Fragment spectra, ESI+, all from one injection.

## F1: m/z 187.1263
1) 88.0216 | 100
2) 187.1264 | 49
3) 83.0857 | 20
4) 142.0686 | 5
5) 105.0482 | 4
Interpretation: Likely 3-cyclohexyl-1,1-dimethylthiourea, CN(C)C(=S)NC1CCCCC1 (C9H18N2S, [M+H]+). (p = 0.76). It comes off at 7.2 min.
Candidates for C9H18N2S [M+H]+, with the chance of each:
  3-cyclohexyl-1,1-dimethylthiourea, CN(C)C(=S)NC1CCCCC1: 0.76
  other: 0.24
Peak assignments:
  83.0857 C6H11+ (piece *C1CCCCC1)
  88.0216 C3H6NS+ loss of C6H13N
  142.0686 C7H12NS+ loss of C2H7N
  187.1264 precursor

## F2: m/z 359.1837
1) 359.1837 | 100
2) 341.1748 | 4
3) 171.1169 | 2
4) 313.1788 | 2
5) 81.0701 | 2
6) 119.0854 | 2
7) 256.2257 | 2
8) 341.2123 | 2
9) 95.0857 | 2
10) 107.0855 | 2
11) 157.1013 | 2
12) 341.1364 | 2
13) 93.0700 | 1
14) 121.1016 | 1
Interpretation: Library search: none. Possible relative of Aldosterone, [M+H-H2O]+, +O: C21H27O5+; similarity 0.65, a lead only. No formula scored well. Mass differences fit CH2O2 to 313.1788. Low-mass fragments fit 171.1169 C13H15+, 157.1013 C12H13+, 121.1016 C9H13+, 119.0854 C9H11+, 107.0855 C8H11+, 95.0857 C7H11+, 93.0700 C7H9+, 81.0701 C6H9+. It comes off at 7.4 min.

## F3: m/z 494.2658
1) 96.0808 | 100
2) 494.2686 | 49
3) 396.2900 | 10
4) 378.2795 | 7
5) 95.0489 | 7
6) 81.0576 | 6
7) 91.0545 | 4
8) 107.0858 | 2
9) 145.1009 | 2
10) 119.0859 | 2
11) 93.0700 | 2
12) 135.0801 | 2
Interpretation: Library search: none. No formula scored well. Mass differences fit H3PO4 to 396.2900. Low-mass fragments fit 96.0808 C6H10N+, 95.0489 C6H7O+. It comes off at 7.7 min.

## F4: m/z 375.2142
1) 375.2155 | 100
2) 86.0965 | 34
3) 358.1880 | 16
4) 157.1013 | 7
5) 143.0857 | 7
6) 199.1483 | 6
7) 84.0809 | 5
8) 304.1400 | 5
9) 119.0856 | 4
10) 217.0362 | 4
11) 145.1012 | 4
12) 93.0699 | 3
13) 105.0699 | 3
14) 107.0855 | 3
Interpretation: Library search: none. Tentative formulas, best first: C18H35N2O2S2+, score 0.13. Mass differences fit NH3 to 358.1880. Low-mass fragments fit 157.1013 C12H13+, 143.0857 C11H11+, 119.0856 C9H11+, 107.0855 C8H11+, 105.0699 C8H9+, 93.0699 C7H9+, 86.0965 C5H12N+, 84.0809 C5H10N+. It comes off at 7.8 min.

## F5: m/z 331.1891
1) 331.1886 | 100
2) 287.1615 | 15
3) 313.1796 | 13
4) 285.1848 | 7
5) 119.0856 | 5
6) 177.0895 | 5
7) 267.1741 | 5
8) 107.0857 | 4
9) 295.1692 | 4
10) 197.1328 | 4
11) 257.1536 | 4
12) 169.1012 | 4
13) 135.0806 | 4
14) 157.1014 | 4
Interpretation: Ion formula probably C20H27O4+. A better scan would help confirm this. (p = 0.71). It comes off at 8.0 min.
Peak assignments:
  107.0857 C8H11+
  119.0856 C9H11+
  135.0806 C9H11O+ loss of C11H16O3
  157.1014 C12H13+ loss of C8H14O4
  169.1012 C13H13+ loss of C7H14O4
  197.1328 C15H17+ loss of C5H10O4
  257.1536 C17H21O2+ loss of C3H6O2
  267.1741 C19H23O+ loss of CH2O2 + H2O
  285.1848 C19H25O2+ loss of CH2O2
  295.1692 C20H23O2+ loss of 2 H2O
  313.1796 C20H25O3+ loss of H2O
  331.1886 precursor

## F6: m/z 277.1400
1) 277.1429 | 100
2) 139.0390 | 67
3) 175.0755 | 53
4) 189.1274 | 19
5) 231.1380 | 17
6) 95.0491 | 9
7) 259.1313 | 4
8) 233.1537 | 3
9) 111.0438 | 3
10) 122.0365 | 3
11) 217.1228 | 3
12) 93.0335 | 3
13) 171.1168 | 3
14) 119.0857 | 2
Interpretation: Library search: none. No formula scored well. Low-mass fragments fit 139.0390 C7H7O3+, 95.0491 C6H7O+. It comes off at 7.3 min.

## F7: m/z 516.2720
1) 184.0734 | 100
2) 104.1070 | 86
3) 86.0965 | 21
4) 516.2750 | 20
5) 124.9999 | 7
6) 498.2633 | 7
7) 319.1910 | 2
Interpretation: Tentatively the lipid LPC 17:5;O (C25H42NO8P, [M+H]+). (p = 0.75). It comes off at 7.5 min.
Peak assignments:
  86.0965 C5H12N+
  104.1070 C5H14NO+
  124.9999 C2H6O4P+
  184.0734 C5H15NO4P+
  498.2633 C25H41NO7P+ loss of H2O
  516.2750 precursor

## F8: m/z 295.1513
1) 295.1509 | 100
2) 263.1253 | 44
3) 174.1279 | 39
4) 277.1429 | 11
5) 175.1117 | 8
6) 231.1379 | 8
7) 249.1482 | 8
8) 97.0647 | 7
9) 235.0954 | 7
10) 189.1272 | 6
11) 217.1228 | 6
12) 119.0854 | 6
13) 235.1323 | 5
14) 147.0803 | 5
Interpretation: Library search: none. No formula scored well. Mass differences fit CH4O to 263.1253. Low-mass fragments fit 174.1279 C12H16N+, 119.0854 C9H11+, 97.0647 C6H9O+. It comes off at 7.1 min.

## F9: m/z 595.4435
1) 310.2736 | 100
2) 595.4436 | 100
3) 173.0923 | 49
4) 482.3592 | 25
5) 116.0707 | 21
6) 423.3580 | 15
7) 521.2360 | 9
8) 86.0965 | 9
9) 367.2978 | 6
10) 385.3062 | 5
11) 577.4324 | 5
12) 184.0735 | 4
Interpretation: Ion formula probably C32H59N4O6+. (p = 0.51). It comes off at 8.0 min.
Peak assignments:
  86.0965 C5H12N+
  116.0707 C5H10NO2+
  173.0923 C7H13N2O3+
  310.2736 C19H36NO2+
  385.3062 C21H41N2O4+
  423.3580 C25H47N2O3+ loss of C7H12N2O3
  482.3592 C26H48N3O5+ loss of C6H11NO
  577.4324 C32H57N4O5+ loss of H2O
  595.4436 precursor

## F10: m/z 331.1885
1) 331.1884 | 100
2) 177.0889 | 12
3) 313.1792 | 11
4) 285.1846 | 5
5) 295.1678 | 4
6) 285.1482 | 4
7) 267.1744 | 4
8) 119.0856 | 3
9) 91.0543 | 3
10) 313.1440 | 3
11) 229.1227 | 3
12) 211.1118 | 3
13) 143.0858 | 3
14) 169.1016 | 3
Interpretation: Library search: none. No formula scored well. Mass differences fit H2O to 313.1792, 2 H2O to 295.1678. Low-mass fragments fit 119.0856 C9H11+, 91.0543 C7H7+. It comes off at 7.6 min.

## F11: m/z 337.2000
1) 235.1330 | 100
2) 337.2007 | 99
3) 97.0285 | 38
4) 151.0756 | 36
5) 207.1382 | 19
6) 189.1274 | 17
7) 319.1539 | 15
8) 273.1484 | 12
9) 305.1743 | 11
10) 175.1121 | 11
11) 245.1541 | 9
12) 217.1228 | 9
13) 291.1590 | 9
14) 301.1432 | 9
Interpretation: Likely formula C19H28O5 ([M+H]+, ion C19H29O5+). (p = 0.82). It comes off at 7.1 min.
Peak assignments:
  97.0285 C5H5O2+
  151.0756 C9H11O2+ loss of C10H18O3
  175.1121 C12H15O+ loss of C7H14O4
  189.1274 C13H17O+ loss of C6H12O4
  207.1382 C13H19O2+ loss of C6H10O3
  217.1228 C14H17O2+ loss of C5H12O3
  235.1330 C14H19O3+ loss of C5H10O2
  245.1541 C16H21O2+ loss of C3H8O3
  273.1484 C17H21O3+ loss of C2H8O2
  291.1590 C17H23O4+ loss of C2H6O
  305.1743 C18H25O4+ loss of CH4O
  337.2007 precursor

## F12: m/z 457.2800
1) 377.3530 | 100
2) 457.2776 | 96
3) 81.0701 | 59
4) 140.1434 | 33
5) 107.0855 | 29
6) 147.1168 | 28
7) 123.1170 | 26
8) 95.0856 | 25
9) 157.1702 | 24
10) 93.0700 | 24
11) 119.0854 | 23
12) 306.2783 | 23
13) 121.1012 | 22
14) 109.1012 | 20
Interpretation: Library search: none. No formula scored well. Low-mass fragments fit 157.1702 C9H21N2+, 147.1168 C11H15+, 140.1434 C9H18N+, 123.1170 C9H15+, 121.1012 C9H13+, 119.0854 C9H11+, 109.1012 C8H13+, 107.0855 C8H11+, 95.0856 C7H11+, 93.0700 C7H9+, 81.0701 C6H9+. It comes off at 7.3 min.

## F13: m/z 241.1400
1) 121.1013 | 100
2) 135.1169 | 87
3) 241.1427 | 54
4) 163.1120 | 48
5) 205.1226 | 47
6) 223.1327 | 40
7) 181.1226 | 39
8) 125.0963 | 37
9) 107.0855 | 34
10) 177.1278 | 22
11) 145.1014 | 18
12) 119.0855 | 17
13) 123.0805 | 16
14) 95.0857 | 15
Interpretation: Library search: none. No formula scored well. It comes off at 8.0 min.

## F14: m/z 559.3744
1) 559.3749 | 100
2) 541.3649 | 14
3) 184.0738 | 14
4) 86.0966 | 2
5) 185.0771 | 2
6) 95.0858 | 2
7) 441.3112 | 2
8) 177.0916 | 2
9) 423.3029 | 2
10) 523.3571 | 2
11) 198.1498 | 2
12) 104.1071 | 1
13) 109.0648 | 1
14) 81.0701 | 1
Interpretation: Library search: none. No formula scored well. Mass differences fit H2O to 541.3649. Low-mass fragments fit 109.0648 C7H9O+, 104.1071 C5H14NO+, 95.0858 C7H11+, 86.0966 C5H12N+, 81.0701 C6H9+. It comes off at 8.3 min.

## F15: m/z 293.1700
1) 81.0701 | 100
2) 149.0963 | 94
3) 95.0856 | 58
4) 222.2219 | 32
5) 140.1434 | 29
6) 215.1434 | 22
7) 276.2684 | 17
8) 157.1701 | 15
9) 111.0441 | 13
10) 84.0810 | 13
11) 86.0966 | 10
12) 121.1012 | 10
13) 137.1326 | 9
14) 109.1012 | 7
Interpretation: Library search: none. Tentative formulas, best first: C12H25N2O6+, score 0.17. Low-mass fragments fit 157.1701 C9H21N2+, 149.0963 C10H13O+, 140.1434 C9H18N+, 137.1326 C10H17+, 121.1012 C9H13+, 109.1012 C8H13+, 95.0856 C7H11+, 86.0966 C5H12N+, 84.0810 C5H10N+, 81.0701 C6H9+. It comes off at 8.3 min.

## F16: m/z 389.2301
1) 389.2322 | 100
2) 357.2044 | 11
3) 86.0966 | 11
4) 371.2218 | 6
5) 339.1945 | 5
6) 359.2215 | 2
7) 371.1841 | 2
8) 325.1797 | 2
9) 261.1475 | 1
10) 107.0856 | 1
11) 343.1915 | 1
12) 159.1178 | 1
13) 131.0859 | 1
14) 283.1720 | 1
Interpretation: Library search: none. No formula scored well. Mass differences fit CH4O to 357.2044. Low-mass fragments fit 131.0859 C10H11+, 107.0856 C8H11+, 86.0966 C5H12N+. It comes off at 8.1 min.

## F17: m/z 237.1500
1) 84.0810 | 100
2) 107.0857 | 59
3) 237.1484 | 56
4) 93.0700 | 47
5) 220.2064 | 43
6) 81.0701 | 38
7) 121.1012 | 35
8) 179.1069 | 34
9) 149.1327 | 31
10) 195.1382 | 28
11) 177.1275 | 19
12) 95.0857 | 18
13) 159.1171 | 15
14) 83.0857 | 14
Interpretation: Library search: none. No formula scored well. Low-mass fragments fit 159.1171 C12H15+, 149.1327 C11H17+, 121.1012 C9H13+, 107.0857 C8H11+, 95.0857 C7H11+, 93.0700 C7H9+, 83.0857 C6H11+, 81.0701 C6H9+. It comes off at 8.2 min.

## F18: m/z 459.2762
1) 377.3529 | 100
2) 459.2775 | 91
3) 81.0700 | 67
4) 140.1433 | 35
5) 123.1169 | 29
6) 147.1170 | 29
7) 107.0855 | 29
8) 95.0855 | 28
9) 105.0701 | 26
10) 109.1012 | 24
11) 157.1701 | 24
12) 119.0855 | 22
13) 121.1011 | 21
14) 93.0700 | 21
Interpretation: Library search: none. No formula scored well. Low-mass fragments fit 157.1701 C9H21N2+, 147.1170 C11H15+, 140.1433 C9H18N+, 123.1169 C9H15+, 121.1011 C9H13+, 119.0855 C9H11+, 109.1012 C8H13+, 107.0855 C8H11+, 105.0701 C8H9+, 95.0855 C7H11+, 93.0700 C7H9+, 81.0700 C6H9+. It comes off at 7.3 min.

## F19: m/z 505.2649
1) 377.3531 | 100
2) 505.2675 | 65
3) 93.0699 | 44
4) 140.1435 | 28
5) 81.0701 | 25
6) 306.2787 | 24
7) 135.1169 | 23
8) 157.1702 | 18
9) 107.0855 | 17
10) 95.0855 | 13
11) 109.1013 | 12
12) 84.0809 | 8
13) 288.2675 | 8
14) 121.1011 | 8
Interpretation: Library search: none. No formula scored well. Low-mass fragments fit 157.1702 C9H21N2+, 140.1435 C9H18N+, 135.1169 C10H15+, 121.1011 C9H13+, 109.1013 C8H13+, 107.0855 C8H11+, 95.0855 C7H11+, 93.0699 C7H9+, 84.0809 C5H10N+, 81.0701 C6H9+. It comes off at 7.0 min.

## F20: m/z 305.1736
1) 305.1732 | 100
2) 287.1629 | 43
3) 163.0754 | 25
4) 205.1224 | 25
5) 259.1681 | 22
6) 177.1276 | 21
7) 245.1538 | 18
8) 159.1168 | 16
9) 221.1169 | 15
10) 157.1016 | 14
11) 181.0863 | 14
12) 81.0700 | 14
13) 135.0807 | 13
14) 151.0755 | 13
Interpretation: The ion is C18H25O4+. (p = 1.00). It comes off at 7.6 min.
Peak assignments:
  81.0700 C6H9+
  135.0807 C9H11O+ loss of C9H14O3
  151.0755 C9H11O2+ loss of C9H14O2
  157.1016 C12H13+ loss of C6H12O4
  159.1168 C12H15+ loss of C6H10O4
  163.0754 C10H11O2+ loss of C8H14O2
  177.1276 C12H17O+ loss of C6H8O3
  181.0863 C10H13O3+ loss of C8H12O
  205.1224 C13H17O2+ loss of C5H8O2
  221.1169 C13H17O3+ loss of C5H8O
  245.1538 C16H21O2+ loss of C2H4O2
  305.1732 precursor

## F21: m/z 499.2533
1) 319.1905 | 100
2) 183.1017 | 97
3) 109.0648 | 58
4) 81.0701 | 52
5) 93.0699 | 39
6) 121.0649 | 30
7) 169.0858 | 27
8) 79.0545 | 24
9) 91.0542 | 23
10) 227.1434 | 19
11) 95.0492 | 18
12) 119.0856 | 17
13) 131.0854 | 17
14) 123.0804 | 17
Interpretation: [M+H]+ of C25H38O10; a weak lead is COC(=O)CCC1C(OC(C)=O)CC(OC(C)=O)C1C=CC(CCCC(C)OC(C)=O)OC(C)=O or something close to it. (p = 0.50). It comes off at 7.4 min.
Peak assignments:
  79.0545 C6H7+
  81.0701 C6H9+
  91.0542 C7H7+
  93.0699 C7H9+
  95.0492 C6H7O+
  109.0648 C7H9O+
  119.0856 C9H11+
  121.0649 C8H9O+
  123.0804 C8H11O+
  131.0854 C10H11+
  169.0858 C9H13O3+
  183.1017 C10H15O3+
  227.1434 C16H19O+
  319.1905 C19H27O4+ loss of C6H12O6

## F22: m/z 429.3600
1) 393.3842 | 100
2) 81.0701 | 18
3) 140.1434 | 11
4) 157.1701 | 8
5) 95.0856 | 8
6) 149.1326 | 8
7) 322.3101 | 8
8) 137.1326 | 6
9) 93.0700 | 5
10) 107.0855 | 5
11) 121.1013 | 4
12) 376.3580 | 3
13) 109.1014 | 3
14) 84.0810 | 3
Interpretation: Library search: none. No formula scored well. Mass differences fit HCl to 393.3842. Low-mass fragments fit 157.1701 C9H21N2+, 149.1326 C11H17+, 140.1434 C9H18N+, 137.1326 C10H17+, 95.0856 C7H11+, 81.0701 C6H9+. It comes off at 7.5 min.

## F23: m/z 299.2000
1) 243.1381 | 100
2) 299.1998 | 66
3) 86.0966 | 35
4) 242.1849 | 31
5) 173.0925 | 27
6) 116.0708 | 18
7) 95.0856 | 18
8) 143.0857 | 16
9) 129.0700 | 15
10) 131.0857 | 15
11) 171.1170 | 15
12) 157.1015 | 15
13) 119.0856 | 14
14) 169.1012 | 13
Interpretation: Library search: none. No formula scored well. Mass differences fit C4H8 to 243.1381. Low-mass fragments fit 171.1170 C13H15+, 169.1012 C13H13+, 157.1015 C12H13+, 143.0857 C11H11+, 131.0857 C10H11+, 129.0700 C10H9+, 119.0856 C9H11+, 95.0856 C7H11+, 86.0966 C5H12N+. It comes off at 8.1 min.

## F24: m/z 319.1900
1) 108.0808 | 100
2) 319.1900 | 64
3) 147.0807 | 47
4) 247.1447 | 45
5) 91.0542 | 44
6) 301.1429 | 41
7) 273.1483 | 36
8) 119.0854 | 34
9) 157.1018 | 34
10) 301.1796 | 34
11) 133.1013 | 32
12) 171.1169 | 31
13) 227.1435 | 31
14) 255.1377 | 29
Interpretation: The ion is C19H27O4+. (p = 0.99). It comes off at 7.3 min.
Peak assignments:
  91.0542 C7H7+
  119.0854 C9H11+
  147.0807 C10H11O+ loss of C9H16O3
  157.1018 C12H13+ loss of C7H14O4
  171.1169 C13H15+ loss of C6H12O4
  227.1435 C16H19O+ loss of C3H8O3
  255.1377 C17H19O2+ loss of C2H8O2
  273.1483 C17H21O3+ loss of C2H6O
  301.1796 C19H25O3+ loss of H2O
  319.1900 precursor

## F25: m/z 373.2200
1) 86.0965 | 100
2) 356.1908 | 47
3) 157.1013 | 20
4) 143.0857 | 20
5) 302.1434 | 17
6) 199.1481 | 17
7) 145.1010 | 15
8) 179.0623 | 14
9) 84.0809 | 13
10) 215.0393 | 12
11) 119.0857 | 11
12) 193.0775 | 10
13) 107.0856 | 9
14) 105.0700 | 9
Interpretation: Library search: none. No formula scored well. Low-mass fragments fit 157.1013 C12H13+, 143.0857 C11H11+, 119.0857 C9H11+, 107.0856 C8H11+, 105.0700 C8H9+, 86.0965 C5H12N+, 84.0809 C5H10N+. It comes off at 7.8 min.

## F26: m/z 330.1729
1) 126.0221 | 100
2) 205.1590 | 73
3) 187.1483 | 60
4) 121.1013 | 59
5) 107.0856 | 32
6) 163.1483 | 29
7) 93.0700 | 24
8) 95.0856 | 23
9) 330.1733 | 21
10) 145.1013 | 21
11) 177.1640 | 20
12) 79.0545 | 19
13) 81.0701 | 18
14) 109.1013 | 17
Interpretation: Tentatively the lipid FA 14:3 amide of taurine (C16H27NO4S, [M+H]+). (p = 0.71). It comes off at 8.1 min.
Peak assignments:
  79.0545 C6H7+
  81.0701 C6H9+
  93.0700 C7H9+
  95.0856 C7H11+
  107.0856 C8H11+
  109.1013 C8H13+
  121.1013 C9H13+
  126.0221 C2H8NO3S+
  163.1483 C12H19+ loss of C4H9NO4S
  177.1640 C13H21+ loss of C3H7NO4S
  187.1483 C14H19+ loss of C2H9NO4S
  205.1590 C14H21O+ loss of C2H7NO3S
  330.1733 precursor

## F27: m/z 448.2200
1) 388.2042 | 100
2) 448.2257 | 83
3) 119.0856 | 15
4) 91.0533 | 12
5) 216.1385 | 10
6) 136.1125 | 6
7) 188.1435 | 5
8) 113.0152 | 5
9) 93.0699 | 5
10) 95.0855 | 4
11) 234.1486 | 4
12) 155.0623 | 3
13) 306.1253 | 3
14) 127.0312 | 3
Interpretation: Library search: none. No formula scored well. Low-mass fragments fit 136.1125 C9H14N+, 119.0856 C9H11+, 93.0699 C7H9+. It comes off at 7.1 min.

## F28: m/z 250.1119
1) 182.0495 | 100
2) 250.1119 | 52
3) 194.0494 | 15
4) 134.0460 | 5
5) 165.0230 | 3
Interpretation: [M+H]+ of C11H15N5S; best candidate, uncertain: N-(3-methylbut-2-enyl)-2-methylsulfanyl-7H-purin-6-amine, CSc1nc(NCC=C(C)C)c2[nH]cnc2n1. (p = 0.61). It comes off at 7.1 min.
Candidates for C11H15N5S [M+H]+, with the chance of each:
  N-(3-methylbut-2-enyl)-2-methylsulfanyl-7H-purin-6-amine, CSc1nc(NCC=C(C)C)c2[nH]cnc2n1: 0.61
  other: 0.39
Peak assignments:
  134.0460 C5H4N5+ loss of C6H12S
  182.0495 C6H8N5S+ loss of C5H8
  194.0494 C7H8N5S+ loss of C4H8
  250.1119 precursor

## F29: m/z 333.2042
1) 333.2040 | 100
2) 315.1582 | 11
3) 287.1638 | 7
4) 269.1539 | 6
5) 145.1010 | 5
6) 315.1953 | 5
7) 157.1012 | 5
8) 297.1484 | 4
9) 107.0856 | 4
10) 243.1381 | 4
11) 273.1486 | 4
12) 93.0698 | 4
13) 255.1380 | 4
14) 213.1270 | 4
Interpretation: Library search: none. No formula scored well. Low-mass fragments fit 157.1012 C12H13+, 107.0856 C8H11+, 93.0698 C7H9+. It comes off at 7.4 min.

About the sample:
Source given for the study: environmental samples
Acquired on: Q Exactive
Latitude and longitude as deposited: 34.85 N, 121.57 W
Material: seawater dissolved organic matter
Extract: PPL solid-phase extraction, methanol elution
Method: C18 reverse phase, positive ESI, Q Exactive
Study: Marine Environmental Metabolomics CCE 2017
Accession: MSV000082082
